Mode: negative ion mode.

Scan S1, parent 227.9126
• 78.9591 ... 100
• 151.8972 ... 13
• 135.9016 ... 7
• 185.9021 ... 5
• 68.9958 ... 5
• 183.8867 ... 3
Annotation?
Likely inorganic or metal-containing ion. Confidence 0.80. Retention 13.5 min. Collision energy 60.

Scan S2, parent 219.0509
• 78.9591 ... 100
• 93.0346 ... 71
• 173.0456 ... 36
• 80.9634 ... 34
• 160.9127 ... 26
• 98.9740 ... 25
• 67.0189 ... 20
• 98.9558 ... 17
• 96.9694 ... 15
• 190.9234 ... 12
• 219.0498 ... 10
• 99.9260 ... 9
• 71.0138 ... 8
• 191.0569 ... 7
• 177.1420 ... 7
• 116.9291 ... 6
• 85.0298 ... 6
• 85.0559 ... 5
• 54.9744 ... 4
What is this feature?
The ion is C8H11O7-. Much of the strong signal is not assigned to this ion. Retention 13.5 min. Collision energy 60.

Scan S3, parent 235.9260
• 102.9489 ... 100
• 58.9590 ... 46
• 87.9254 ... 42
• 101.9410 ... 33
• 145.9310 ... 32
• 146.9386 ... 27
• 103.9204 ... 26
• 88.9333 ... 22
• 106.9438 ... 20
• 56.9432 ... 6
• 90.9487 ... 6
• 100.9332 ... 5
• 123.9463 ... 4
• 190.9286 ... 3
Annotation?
Likely inorganic or metal-containing ion. Confidence 0.80. Retention 13.5 min. Collision energy 60.

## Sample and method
Source: Quercus ilex
Mass spectrometer: Thermo Q Exactive Orbitrap
This injection: treatment: control (watered, not inoculated); material: leaf; method: negative mode; time: day 12; chromatography: Reversed phase; ACQUITY UPLC BEH C18 (100 x 2.1mm,1.7um)
Project: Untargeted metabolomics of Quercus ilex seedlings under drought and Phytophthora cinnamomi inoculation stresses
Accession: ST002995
